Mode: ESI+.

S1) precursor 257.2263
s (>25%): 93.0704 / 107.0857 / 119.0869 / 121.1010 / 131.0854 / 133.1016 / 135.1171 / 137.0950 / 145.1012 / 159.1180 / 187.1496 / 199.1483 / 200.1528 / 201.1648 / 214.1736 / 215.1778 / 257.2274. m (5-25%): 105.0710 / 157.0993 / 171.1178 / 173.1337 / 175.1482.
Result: Best ion formula, uncertain: C19H29+. Confidence 0.63. It comes off at 5.7 min.
Peak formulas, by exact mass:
93.0704 C7H9+
107.0857 C8H11+
121.1010 C9H13+
131.0854 C10H11+
133.1016 C10H13+
135.1171 C10H15+
145.1012 C11H13+
171.1178 C13H15+ loss of C6H14
175.1482 C13H19+ loss of C6H10
199.1483 C15H19+ loss of C4H10
257.2274 C19H29+ precursor

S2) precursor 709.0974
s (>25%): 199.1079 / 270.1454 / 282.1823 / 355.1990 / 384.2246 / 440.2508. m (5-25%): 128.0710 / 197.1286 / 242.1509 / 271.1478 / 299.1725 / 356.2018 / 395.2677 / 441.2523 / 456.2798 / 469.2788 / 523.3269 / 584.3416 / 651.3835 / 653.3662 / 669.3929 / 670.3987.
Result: By mass alone: 128.0710 C6H10NO2+. No confident formula. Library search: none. It comes off at 5.8 min.

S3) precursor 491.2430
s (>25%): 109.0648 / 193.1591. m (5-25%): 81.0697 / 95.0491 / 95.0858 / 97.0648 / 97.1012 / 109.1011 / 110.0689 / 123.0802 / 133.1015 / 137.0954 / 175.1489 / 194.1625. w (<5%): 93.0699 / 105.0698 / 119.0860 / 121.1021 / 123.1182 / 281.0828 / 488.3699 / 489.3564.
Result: By mass alone: 133.1015 C10H13+, 123.0802 C8H11O+, 109.1011 C8H13+, 109.0648 C7H9O+, 97.1012 C7H13+, 97.0648 C6H9O+, 95.0858 C7H11+, 95.0491 C6H7O+, 81.0697 C6H9+. No confident formula. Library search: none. It comes off at 5.9 min.

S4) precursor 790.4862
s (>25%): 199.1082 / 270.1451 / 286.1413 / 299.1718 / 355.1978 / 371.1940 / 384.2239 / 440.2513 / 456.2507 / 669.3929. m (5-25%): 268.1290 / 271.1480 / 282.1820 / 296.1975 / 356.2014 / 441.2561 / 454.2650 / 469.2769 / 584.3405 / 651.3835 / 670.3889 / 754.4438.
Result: No confident formula. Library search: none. It comes off at 6.2 min.

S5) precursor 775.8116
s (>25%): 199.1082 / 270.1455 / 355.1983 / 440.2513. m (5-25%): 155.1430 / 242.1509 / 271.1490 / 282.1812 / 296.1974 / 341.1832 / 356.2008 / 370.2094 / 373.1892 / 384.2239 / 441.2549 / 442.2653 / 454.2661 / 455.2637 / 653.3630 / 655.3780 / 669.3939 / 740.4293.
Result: By mass alone: 155.1430 C10H19O+. No confident formula. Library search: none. It comes off at 6.3 min.

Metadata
Source: Trichoderma polysporum
Instrument: impact HD
Preparation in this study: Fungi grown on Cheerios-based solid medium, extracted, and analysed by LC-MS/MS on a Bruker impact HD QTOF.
Material: fungal culture extract
Medium: Cheerios-based medium
Data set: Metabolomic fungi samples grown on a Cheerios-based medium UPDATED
